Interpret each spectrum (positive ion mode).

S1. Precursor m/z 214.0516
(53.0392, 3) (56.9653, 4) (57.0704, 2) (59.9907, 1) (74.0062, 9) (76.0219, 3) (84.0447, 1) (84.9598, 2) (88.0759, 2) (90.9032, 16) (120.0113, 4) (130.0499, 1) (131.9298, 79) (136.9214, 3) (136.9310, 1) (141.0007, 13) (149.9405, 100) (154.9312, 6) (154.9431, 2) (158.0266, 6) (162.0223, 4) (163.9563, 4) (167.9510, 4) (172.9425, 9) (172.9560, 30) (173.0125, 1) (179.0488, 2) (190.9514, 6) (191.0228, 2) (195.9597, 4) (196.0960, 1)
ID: Likely metal adduct ion. Estimated probability 0.78. Elutes at 32 s.

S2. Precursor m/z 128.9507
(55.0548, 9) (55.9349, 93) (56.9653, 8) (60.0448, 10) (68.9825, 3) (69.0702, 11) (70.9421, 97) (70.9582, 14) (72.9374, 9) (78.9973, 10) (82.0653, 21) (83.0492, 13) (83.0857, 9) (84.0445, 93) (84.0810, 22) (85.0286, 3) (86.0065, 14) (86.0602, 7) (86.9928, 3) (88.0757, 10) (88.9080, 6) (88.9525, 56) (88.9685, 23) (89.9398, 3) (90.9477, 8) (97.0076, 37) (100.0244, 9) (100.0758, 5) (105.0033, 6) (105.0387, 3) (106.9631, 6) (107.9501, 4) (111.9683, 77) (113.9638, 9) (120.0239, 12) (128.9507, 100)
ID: Likely inorganic or metal-containing ion. Estimated probability 0.80. Elutes at 35 s.

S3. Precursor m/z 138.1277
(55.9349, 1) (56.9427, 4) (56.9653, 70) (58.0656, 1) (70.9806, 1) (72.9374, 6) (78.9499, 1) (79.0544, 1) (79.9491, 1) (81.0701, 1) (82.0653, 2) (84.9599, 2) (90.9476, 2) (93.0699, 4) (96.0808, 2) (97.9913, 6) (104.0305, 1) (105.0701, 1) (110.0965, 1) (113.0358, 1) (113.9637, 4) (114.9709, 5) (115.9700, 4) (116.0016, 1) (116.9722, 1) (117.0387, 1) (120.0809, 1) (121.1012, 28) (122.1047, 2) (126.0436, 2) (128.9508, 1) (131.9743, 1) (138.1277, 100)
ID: The ion is C9H16N+. Elutes at 32 s.

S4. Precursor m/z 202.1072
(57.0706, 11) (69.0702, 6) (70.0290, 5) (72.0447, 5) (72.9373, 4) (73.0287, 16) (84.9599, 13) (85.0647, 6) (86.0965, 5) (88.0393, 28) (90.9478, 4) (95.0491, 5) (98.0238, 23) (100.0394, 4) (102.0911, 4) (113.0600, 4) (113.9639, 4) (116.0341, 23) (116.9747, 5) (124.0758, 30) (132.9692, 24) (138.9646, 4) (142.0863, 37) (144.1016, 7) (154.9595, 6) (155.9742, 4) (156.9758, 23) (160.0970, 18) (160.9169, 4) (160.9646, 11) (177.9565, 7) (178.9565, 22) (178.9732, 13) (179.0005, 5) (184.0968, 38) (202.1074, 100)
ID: [M+H-H2O]+ of C9H17NO5; best candidate, uncertain: pantothenic acid, CC(C)(CO)C(O)C(=O)NCCC(=O)O. Estimated probability 0.59. Elutes at 33 s.
Chance of each structure for C9H17NO5 [M+H-H2O]+: pantothenic acid, CC(C)(CO)C(O)C(=O)NCCC(=O)O (0.59) | CC(C)(C(O)C=O)C(O)C(=O)NCCO (in silico) (0.06) | CC(C)(CO)C(O)C(=O)OCCC(N)=O (0.04) | something else (0.31)
Fragment ions: 202.1074 = C9H16NO4+ precursor | 184.0968 = C9H14NO3+ (loss of H2O) | 160.0970 = C7H14NO3+ (loss of C2H2O) | 144.1016 = C7H14NO2+ (loss of C2H2O2) | 142.0863 = C7H12NO2+ (loss of C2H4O2) | 124.0758 = C7H10NO+ (loss of C2H6O3) | 116.0341 = C4H6NO3+ (loss of C5H10O) | 113.0600 = C6H9O2+ (loss of C3H7NO2) | 102.0911 = C5H12NO+ | 100.0394 = C4H6NO2+ | 98.0238 = C4H4NO2+ | 95.0491 = C6H7O+ | 88.0393 = C3H6NO2+ | 86.0965 = C5H12N+ | 85.0647 = C5H9O+ | 73.0287 = C3H5O2+ | 72.0447 = C3H6NO+ | 70.0290 = C3H4NO+ | 69.0702 = C5H9+ | 57.0706 = C4H9+

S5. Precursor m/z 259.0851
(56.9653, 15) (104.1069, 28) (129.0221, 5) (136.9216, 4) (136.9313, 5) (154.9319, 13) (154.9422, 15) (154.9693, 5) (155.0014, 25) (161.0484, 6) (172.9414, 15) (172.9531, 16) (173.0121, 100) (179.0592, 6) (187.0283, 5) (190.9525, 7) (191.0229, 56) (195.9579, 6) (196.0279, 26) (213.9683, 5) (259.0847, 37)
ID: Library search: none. No formula scored well. Precursor loses C5H8 to 191.0229. By mass alone: 104.1069 C5H14NO+. Elutes at 28 s.

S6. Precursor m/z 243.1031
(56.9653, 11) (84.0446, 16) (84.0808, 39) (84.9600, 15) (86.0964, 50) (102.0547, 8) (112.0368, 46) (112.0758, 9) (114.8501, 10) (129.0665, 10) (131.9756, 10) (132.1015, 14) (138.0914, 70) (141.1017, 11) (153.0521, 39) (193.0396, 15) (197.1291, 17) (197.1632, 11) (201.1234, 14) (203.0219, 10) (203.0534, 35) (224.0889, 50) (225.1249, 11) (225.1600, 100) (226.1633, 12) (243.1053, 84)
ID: The ion is C9H17NNaO5+. What was isolated is the M+1 isotope of that ion. Estimated probability 0.95. Elutes at 34 s.

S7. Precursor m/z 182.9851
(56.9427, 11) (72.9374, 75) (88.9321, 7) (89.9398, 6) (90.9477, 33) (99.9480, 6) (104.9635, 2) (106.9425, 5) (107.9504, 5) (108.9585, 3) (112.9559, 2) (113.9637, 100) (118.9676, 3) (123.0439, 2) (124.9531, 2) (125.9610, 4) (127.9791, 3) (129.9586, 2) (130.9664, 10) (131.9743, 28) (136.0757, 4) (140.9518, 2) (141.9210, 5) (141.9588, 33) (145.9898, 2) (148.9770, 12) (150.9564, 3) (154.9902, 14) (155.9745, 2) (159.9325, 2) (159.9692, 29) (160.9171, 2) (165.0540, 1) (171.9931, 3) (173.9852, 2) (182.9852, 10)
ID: Likely inorganic or metal-containing ion. Estimated probability 0.80. Elutes at 33 s.

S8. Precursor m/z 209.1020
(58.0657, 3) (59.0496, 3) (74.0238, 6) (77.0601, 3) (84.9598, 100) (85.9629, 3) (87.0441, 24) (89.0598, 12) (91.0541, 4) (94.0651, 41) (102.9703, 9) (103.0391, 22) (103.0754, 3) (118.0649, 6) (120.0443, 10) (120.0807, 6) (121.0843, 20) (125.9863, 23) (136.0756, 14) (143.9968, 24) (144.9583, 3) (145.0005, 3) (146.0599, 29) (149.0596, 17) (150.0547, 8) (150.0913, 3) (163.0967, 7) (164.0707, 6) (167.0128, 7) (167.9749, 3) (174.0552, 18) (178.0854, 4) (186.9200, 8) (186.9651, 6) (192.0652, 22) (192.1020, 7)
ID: The ion is C8H17O6+. A better scan would help confirm this. Some main peaks are unassigned, so the spectrum may be mixed. Elutes at 33 s.

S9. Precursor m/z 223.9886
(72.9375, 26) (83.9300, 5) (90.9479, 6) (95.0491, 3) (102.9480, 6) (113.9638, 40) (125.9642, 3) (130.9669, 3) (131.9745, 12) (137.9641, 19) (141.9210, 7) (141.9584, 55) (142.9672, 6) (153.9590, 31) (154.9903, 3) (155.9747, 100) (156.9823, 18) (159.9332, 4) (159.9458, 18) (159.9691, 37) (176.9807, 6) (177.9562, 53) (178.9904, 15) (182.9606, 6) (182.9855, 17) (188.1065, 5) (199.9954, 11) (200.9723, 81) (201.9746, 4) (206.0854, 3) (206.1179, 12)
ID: Likely inorganic or metal-containing ion. Estimated probability 0.80. Elutes at 35 s.

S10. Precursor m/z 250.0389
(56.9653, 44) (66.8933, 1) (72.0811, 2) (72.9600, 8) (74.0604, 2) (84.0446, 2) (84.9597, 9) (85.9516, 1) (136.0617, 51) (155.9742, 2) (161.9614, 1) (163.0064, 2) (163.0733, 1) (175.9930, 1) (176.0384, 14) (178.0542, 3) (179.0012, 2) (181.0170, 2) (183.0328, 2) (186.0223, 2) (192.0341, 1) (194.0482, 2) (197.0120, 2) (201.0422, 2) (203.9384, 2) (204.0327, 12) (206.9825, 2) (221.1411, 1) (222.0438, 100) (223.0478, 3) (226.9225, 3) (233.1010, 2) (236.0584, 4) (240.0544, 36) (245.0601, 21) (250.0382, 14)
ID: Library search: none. No formula scored well. Precursor loses CO to 222.0438, CH2O2 to 204.0327, C2H2O3 to 176.0384. By mass alone: 136.0617 C5H6N5+. Elutes at 30 s.

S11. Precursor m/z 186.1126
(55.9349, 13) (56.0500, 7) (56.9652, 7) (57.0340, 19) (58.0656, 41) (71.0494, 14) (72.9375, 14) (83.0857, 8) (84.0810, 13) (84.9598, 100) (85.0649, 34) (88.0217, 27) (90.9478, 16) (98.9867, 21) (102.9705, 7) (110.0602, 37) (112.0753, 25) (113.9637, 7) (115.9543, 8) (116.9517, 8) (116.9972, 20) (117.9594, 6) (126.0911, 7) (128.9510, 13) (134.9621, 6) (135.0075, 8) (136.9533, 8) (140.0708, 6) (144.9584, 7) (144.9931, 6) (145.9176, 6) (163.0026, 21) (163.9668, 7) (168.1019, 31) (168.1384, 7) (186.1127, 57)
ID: The ion is C9H16NO3+. Another ion of the same compound would help confirm this. Elutes at 28 s.

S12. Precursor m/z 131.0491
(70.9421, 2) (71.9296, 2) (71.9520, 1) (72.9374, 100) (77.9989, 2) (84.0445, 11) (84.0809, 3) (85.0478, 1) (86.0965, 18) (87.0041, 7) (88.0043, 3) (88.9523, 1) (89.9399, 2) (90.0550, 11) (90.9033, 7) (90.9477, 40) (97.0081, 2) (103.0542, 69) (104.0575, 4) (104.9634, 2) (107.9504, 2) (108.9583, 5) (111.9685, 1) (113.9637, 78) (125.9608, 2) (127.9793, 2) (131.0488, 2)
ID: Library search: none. No formula scored well. Precursor loses CO to 103.0542. By mass alone: 103.0542 C8H7+. Elutes at 31 s.

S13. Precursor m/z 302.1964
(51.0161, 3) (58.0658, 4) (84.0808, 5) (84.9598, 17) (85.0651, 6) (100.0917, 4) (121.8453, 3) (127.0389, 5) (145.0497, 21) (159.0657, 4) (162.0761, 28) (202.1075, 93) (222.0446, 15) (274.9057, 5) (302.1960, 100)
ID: Likely CC1(C)CC(O)CC(C)(C)N1CCOC(=O)CCC(=O)O (C15H27NO5, [M+H]+). Estimated probability 0.71. Elutes at 32 s.
Chance of each structure for C15H27NO5 [M+H]+: CC1(C)CC(O)CC(C)(C)N1CCOC(=O)CCC(=O)O (0.71) | something else (0.29)
Fragment ions: 302.1960 = C15H28NO5+ precursor | 202.1075 = C9H16NO4+ | 162.0761 = C6H12NO4+ | 159.0657 = C7H11O4+ | 145.0497 = C6H9O4+ (*CCOC(=O)CCC(=O)O) | 127.0389 = C6H7O3+ | 85.0651 = C5H9O+ | 84.0808 = C5H10N+ tetrahydropyridinium (piperidine type)

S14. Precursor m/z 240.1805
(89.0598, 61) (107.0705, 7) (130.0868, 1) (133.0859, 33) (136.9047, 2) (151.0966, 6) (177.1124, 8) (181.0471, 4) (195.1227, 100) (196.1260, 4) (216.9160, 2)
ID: Likely 3,6,9,12-Tetraoxatetradecan-1-ol, CCOCCOCCOCCOCCO (C10H22O5, [M+NH4]+). Estimated probability 0.73. Elutes at 31 s.
Chance of each structure for C10H22O5 [M+NH4]+: 3,6,9,12-Tetraoxatetradecan-1-ol, CCOCCOCCOCCOCCO (0.73) | something else (0.27)
Fragment ions: 195.1227 = C8H19O5+ (loss of C2H7N) | 177.1124 = C8H17O4+ (loss of C2H9NO) | 151.0966 = C6H15O4+ (*OCCOCCOCCO) | 107.0705 = C4H11O3+ (*OCCOCCO) | 89.0598 = C4H9O2+

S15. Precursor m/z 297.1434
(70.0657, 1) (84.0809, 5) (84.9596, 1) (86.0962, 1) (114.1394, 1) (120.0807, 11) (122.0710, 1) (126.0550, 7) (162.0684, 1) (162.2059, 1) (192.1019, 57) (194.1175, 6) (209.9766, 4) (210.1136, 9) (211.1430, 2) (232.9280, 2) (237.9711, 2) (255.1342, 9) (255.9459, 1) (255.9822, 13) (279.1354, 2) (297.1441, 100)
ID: Likely formula C14H20N2O5 ([M+H]+, ion C14H21N2O5+). Estimated probability 0.83. Elutes at 31 s.
Chance of each structure for C14H20N2O5 [M+H]+: CC(=O)NC(CCCCn1cc(O)c(=O)cc1C)C(=O)O (in silico) (0.10) | CC(=O)NC(CCCCn1ccc(=O)c(O)c1C)C(=O)O (in silico) (0.05) | CC(=O)NC(CCCCNCC(=O)c1ccco1)C(=O)O (in silico) (0.03) | something else (0.82)
Fragment ions: 297.1441 = C14H21N2O5+ precursor | 255.1342 = C12H19N2O4+ (loss of C2H2O) | 194.1175 = C11H16NO2+ | 192.1019 = C11H14NO2+ | 126.0550 = C6H8NO2+ | 120.0807 = C8H10N+ | 84.0809 = C5H10N+

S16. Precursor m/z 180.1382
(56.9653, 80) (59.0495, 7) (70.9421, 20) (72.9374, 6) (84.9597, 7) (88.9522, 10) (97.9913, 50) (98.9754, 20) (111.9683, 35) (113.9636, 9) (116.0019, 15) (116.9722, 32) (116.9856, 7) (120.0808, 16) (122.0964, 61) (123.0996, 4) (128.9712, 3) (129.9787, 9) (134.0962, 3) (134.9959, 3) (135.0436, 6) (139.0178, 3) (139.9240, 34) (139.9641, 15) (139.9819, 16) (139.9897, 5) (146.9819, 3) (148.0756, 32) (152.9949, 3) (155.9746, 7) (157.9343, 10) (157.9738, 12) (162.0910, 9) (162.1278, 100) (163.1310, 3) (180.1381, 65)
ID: Ion formula probably C11H18NO+. Some main peaks are unassigned, so the spectrum may be mixed. Elutes at 34 s.

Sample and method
Organism: Mus musculus
MS platform: Q Exactive
Study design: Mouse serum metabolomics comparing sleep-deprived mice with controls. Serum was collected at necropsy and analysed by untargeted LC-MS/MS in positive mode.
Material: serum
Health: healthy
Extract: methanol-water (4:1)
Treatment: control (no sleep deprivation)
Method: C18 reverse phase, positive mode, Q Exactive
Strain: C57BL/6N
Title: ONR Primary - plasma
Keywords: sleep, GNPS, plasma, metabolomics
Accession: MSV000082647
